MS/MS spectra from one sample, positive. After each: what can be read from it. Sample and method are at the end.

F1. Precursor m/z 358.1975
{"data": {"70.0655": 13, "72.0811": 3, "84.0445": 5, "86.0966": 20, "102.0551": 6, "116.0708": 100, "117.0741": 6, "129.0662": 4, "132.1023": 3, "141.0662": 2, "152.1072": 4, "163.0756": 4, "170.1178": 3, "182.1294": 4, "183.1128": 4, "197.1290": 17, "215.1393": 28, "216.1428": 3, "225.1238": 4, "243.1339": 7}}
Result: [M+H]+ of C16H27N3O6; a weak lead is Glu-Leu-Pro, CC(C)CC(NC(=O)C(N)CCC(=O)O)C(=O)N1CCCC1C(=O)O or something close to it. Likely class: Carboxylic acids and derivatives. Estimated probability 0.51. It comes off at 119 s.
Peak formulas, by exact mass: 70.0655 C4H8N+; 84.0445 C4H6NO+; 86.0966 C5H12N+; 102.0551 C4H8NO2+; 116.0708 C5H10NO2+; 129.0662 C5H9N2O2+; 152.1072 C9H14NO+; 163.0756 C10H11O2+; 197.1290 C10H17N2O2+; 215.1393 C10H19N2O3+; 243.1339 C11H19N2O4+
Possible structures for C16H27N3O6 [M+H]+ (probability): 0.40 Glu-Leu-Pro, CC(C)CC(NC(=O)C(N)CCC(=O)O)C(=O)N1CCCC1C(=O)O; 0.05 Glu-Ile-Pro, CCC(C)C(NC(=O)C(N)CCC(=O)O)C(=O)N1CCCC1C(=O)O; 0.55 other

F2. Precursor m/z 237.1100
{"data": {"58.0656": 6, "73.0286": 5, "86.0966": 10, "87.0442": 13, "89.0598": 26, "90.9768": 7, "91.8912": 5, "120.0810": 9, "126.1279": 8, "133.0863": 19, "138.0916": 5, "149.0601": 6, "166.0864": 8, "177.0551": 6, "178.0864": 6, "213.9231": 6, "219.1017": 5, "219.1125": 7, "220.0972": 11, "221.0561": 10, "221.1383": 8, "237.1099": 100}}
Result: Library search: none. No confident formula. Fragments with one fitting formula: 133.0863 C6H13O3+, 120.0810 C8H10N+, 89.0598 C4H9O2+, 87.0442 C4H7O2+, 86.0966 C5H12N+, 73.0286 C3H5O2+, 58.0656 C3H8N+. It comes off at 115 s.

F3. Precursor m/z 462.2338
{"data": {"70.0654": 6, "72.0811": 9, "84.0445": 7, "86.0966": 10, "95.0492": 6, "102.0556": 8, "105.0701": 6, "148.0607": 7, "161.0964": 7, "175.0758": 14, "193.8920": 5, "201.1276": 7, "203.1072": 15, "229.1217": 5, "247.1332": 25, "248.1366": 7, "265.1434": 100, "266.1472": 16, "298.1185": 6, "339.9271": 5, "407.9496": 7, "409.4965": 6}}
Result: C21H36NO10+; most likely C21H32O10 as [M+NH4]+. No structure assigned. Likely class: Prenol lipids. Estimated probability 0.90. It comes off at 116 s.
Peak formulas, by exact mass: 95.0492 C6H7O+; 105.0701 C8H9+; 161.0964 C11H13O+; 175.0758 C11H11O2+; 201.1276 C14H17O+; 203.1072 C13H15O2+; 229.1217 C15H17O2+; 247.1332 C15H19O3+; 265.1434 C15H21O4+
Possible structures for C21H32O10 [M+NH4]+ (probability): 0.41 dihydrophaseic acid 4-O-glucoside, CC(C=CC1(O)C2(C)COC1(C)CC(OC1OC(CO)C(O)C(O)C1O)C2)=CC(=O)O; 0.11 CC1C2(OC3OC(CO)C(O)C(O)C3O)CC34CC(=O)OC3(CC(O)C4C)C1(C)CO2; 0.48 other

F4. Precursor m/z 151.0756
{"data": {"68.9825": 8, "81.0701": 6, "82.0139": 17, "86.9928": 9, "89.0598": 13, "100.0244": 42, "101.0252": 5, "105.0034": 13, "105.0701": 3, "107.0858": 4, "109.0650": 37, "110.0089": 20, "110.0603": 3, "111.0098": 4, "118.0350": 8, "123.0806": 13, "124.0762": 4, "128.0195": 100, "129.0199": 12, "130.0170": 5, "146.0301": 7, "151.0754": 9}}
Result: Ion formula C9H11O2+; adduct and structure open. Much of the strong signal is not assigned to this ion. It comes off at 117 s.

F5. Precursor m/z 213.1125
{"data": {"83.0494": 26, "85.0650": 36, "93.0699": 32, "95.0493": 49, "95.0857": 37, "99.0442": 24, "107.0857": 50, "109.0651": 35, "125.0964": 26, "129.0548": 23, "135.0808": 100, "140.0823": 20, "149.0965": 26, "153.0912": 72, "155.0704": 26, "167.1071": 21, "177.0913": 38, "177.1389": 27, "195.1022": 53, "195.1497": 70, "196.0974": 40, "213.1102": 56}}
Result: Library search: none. No confident formula. Mass differences fit H2O to 195.1022, 2 H2O to 177.0913, C2H4O2 to 153.0912, CH2O2 + H2O to 149.0965. Fragments with one fitting formula: 167.1071 C10H15O2+, 155.0704 C8H11O3+, 149.0965 C10H13O+, 140.0823 C6H10N3O+, 135.0808 C9H11O+, 129.0548 C6H9O3+, 125.0964 C8H13O+, 109.0651 C7H9O+, 107.0857 C8H11+, 99.0442 C5H7O2+, 95.0857 C7H11+, 95.0493 C6H7O+, 93.0699 C7H9+, 85.0650 C5H9O+, 83.0494 C5H7O+. It comes off at 124 s.

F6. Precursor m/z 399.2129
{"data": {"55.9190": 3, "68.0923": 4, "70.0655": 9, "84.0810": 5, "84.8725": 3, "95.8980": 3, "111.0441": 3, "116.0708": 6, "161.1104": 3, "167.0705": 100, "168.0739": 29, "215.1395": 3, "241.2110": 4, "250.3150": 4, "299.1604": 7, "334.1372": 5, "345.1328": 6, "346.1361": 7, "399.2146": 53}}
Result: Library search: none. Formula candidates: C19H31N2O7+ 0.46. Fragments with one fitting formula: 116.0708 C5H10NO2+, 70.0655 C4H8N+. It comes off at 120 s.

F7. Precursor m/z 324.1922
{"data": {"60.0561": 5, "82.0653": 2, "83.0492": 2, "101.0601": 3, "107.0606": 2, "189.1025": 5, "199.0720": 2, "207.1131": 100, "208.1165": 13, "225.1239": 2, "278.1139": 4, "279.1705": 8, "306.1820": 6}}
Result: Best ion formula, uncertain: C16H26N3O4+. Estimated probability 0.79. It comes off at 117 s.
Peak formulas, by exact mass: 189.1025 C11H13N2O+; 207.1131 C11H15N2O2+; 279.1705 C15H23N2O3+; 306.1820 C16H24N3O3+

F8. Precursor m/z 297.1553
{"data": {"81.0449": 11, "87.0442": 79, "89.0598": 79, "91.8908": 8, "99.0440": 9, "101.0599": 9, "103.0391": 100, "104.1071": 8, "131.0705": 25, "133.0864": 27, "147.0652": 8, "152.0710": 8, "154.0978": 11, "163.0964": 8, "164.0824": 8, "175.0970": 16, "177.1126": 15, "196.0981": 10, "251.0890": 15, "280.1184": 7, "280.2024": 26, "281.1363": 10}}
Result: Reads as magnesium adduct ion (MgC17H23NO2+). Estimated probability 0.78. It comes off at 122 s.

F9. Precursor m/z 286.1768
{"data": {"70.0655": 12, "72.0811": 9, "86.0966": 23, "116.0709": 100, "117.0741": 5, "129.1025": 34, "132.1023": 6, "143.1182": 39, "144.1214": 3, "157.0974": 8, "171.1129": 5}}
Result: [M+H]+ of C13H23N3O4; a weak lead is Gly-Ile-Pro, CCC(C)C(NC(=O)CN)C(=O)N1CCCC1C(=O)O or something close to it. Likely class: Carboxylic acids and derivatives. Estimated probability 0.51. It comes off at 122 s.
Peak formulas, by exact mass: 70.0655 C4H8N+; 72.0811 C4H10N+; 86.0966 C5H12N+; 116.0709 C5H10NO2+; 129.1025 C6H13N2O+; 132.1023 C6H14NO2+; 143.1182 C7H15N2O+; 157.0974 C7H13N2O2+; 171.1129 C8H15N2O2+
Possible structures for C13H23N3O4 [M+H]+ (probability): 0.51 Gly-Ile-Pro, CCC(C)C(NC(=O)CN)C(=O)N1CCCC1C(=O)O; 0.07 Gly-Leu-Pro, CC(C)CC(NC(=O)CN)C(=O)N1CCCC1C(=O)O; 0.42 other

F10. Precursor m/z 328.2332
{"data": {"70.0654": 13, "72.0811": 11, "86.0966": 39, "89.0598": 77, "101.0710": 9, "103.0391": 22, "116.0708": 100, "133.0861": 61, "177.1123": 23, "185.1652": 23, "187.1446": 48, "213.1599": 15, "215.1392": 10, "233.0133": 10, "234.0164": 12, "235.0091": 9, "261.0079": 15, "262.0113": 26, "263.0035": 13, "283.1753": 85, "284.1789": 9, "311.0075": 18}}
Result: Best ion formula, uncertain: C14H34NO7+. Estimated probability 0.70. It comes off at 117 s.
Peak formulas, by exact mass: 89.0598 C4H9O2+; 103.0391 C4H7O3+; 133.0861 C6H13O3+; 177.1123 C8H17O4+; 283.1753 C12H27O7+

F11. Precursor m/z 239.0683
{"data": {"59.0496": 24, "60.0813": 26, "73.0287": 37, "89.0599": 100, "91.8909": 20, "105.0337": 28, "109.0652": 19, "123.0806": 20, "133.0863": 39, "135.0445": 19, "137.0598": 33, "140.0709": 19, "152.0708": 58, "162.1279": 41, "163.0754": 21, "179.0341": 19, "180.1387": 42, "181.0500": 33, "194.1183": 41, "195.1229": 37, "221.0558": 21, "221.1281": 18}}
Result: Best ion formula, uncertain: C10H16KO4+. Another ion of the same compound would help confirm this. It comes off at 114 s.

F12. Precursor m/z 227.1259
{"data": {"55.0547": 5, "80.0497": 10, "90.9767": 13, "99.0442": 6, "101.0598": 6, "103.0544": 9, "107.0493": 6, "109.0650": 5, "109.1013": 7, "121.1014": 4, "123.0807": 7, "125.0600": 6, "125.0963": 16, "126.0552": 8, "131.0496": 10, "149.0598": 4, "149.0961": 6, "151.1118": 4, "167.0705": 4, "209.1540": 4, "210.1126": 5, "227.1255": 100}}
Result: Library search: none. No confident formula. Fragments with one fitting formula: 151.1118 C10H15O+, 149.0961 C10H13O+, 101.0598 C5H9O2+, 80.0497 C5H6N+, 55.0547 C4H7+. It comes off at 118 s.

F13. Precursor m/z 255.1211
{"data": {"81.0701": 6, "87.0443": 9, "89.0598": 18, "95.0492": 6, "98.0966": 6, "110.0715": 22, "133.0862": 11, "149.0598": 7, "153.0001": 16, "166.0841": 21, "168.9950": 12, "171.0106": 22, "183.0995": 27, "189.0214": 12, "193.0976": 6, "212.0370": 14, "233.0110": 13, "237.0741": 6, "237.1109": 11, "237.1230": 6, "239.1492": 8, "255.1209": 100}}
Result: Best ion formula, uncertain: C11H20NaO5+. The call may need more than this one scan. It comes off at 122 s.

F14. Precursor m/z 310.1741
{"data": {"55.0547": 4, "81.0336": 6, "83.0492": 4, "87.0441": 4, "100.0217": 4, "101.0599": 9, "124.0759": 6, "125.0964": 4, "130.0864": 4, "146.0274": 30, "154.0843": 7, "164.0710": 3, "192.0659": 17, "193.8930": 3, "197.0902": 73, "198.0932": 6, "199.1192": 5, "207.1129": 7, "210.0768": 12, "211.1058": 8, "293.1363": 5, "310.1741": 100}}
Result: C13H25N3NaO4+; most likely C13H25N3O4 as [M+Na]+. No structure assigned. A better scan would help confirm this. Estimated probability 0.76. It comes off at 123 s.
Peak formulas, by exact mass: 55.0547 C4H7+; 81.0336 C5H5O+; 83.0492 C5H7O+; 87.0441 C4H7O2+; 101.0599 C5H9O2+; 124.0759 C7H10NO+; 125.0964 C8H13O+; 130.0864 C6H12NO2+; 154.0843 C6H13NNaO2+; 164.0710 C9H10NO2+; 197.0902 C7H14N2NaO3+; 207.1129 C11H15N2O2+; 211.1058 C8H16N2NaO3+; 310.1741 C13H25N3NaO4+ precursor

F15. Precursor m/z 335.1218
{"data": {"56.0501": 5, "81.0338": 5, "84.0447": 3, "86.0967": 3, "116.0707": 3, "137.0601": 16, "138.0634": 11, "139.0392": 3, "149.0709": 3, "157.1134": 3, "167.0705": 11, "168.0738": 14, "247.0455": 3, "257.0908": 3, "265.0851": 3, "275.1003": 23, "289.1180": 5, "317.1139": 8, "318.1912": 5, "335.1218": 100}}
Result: Best ion formula, uncertain: C14H20N2NaO6+. A better scan would help confirm this. Estimated probability 0.73. It comes off at 119 s.
Peak formulas, by exact mass: 56.0501 C3H6N+; 81.0338 C5H5O+; 84.0447 C4H6NO+; 86.0967 C5H12N+; 116.0707 C5H10NO2+; 137.0601 C8H9O2+; 139.0392 C7H7O3+; 149.0709 C8H9N2O+; 167.0705 C9H11O3+; 247.0455 C10H10NNaO5+•; 257.0908 C12H14N2NaO3+; 275.1003 C12H16N2NaO4+; 335.1218 C14H20N2NaO6+ precursor

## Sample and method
Sample origin: Homo sapiens
Instrument: Q Exactive
Study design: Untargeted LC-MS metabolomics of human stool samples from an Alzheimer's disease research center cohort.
Material: stool
Data set: U19 Stanford ADRC Samples
